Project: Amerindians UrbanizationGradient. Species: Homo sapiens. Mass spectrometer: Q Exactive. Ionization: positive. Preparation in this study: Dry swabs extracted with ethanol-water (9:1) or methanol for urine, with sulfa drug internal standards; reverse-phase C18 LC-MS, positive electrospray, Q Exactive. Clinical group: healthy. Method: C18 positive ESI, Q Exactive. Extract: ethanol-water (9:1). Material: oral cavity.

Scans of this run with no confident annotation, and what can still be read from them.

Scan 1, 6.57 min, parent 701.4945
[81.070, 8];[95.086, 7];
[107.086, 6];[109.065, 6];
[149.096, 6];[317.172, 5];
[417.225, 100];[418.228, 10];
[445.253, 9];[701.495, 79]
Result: By mass alone: 107.086 C8H11+, 95.086 C7H11+, 81.070 C6H9+. Formula: undetermined. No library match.

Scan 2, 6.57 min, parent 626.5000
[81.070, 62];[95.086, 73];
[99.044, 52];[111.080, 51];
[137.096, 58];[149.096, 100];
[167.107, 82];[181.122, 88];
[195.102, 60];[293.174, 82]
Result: Main product ions: 293.174 C17H25O4+, 195.102 C11H15O3+, 181.122 C11H17O2+, 167.107 C10H15O2+, 95.086 C7H11+, 81.070 C6H9+. Ion formula probably C36H68NO7+. (p = 0.67)

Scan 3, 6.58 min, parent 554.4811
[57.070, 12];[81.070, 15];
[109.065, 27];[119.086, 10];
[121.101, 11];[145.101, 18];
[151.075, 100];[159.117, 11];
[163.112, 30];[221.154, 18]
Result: Ion formula probably C33H64NO5+. Another ion of the same compound would help confirm this. (p = 0.54)

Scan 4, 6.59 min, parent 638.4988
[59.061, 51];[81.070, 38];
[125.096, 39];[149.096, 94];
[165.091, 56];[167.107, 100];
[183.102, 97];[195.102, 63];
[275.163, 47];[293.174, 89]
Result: Fragments: 293.174 C17H25O4+, 183.102 C10H15O3+, 167.107 C10H15O2+. Ion formula probably C37H68NO7+. (p = 0.59)

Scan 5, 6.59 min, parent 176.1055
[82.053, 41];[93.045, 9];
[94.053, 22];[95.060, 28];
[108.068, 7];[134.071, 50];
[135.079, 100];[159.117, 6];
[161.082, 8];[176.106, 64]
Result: By mass alone: 134.071 C7H8N3+. Formula: undetermined. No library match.

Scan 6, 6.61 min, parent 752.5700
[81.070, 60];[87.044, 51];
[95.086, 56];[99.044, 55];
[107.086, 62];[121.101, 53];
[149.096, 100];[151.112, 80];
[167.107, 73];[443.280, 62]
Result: By mass alone: 107.086 C8H11+, 99.044 C5H7O2+, 95.086 C7H11+, 87.044 C4H7O2+, 81.070 C6H9+. Formula: undetermined. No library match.

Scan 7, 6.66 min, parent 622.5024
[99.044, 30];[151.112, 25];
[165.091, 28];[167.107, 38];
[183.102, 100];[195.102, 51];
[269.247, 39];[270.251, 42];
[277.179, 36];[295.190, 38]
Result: Formula: undetermined. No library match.

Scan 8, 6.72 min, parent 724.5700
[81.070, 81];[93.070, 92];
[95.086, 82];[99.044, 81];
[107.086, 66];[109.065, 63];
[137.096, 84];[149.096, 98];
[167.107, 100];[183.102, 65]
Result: A weak lead: HexCer 36:3;O2, C42H77NO8, [M+H]+. This scan alone may not settle the call. (p = 0.53)

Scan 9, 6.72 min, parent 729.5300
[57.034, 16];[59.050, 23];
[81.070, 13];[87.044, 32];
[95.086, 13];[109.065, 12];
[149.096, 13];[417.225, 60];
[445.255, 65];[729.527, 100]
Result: Ion formula probably C42H74NaO8+. Another ion of the same compound would help confirm this. (p = 0.51)

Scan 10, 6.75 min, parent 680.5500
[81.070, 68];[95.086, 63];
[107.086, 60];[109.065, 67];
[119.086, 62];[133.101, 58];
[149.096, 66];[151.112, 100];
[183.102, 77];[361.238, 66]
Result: By mass alone: 119.086 C9H11+, 107.086 C8H11+, 95.086 C7H11+, 81.070 C6H9+. Formula: undetermined. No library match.

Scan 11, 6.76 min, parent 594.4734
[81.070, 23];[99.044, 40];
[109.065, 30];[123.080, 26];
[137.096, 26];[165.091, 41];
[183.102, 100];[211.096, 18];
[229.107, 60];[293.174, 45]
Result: Ranked ion formulas (unconfirmed): C35H64NO6+ 0.81. The first would be C35H60O6 as [M+NH4]+. If C35H64NO6+: main product ions: 229.107 C11H17O5+, 183.102 C10H15O3+. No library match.

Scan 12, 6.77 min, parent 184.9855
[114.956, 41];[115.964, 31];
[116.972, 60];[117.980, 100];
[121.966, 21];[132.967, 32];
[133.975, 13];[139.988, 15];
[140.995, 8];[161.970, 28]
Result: Reads as inorganic or metal-containing ion. (p = 0.80)

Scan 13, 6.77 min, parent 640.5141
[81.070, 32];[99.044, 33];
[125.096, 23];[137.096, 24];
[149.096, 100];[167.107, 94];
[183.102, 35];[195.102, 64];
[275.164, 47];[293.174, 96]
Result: Ion formula probably C37H70NO7+. This scan alone may not settle the call. (p = 0.69)

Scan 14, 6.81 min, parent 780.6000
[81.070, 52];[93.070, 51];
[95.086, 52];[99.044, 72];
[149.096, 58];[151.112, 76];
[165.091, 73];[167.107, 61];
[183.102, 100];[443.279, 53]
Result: By mass alone: 99.044 C5H7O2+, 95.086 C7H11+, 93.070 C7H9+, 81.070 C6H9+. Formula: undetermined. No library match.

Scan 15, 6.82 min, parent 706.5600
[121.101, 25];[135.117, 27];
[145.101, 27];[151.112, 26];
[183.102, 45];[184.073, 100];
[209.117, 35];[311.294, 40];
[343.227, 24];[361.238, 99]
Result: By mass alone: 145.101 C11H13+, 135.117 C10H15+. Formula: undetermined. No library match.
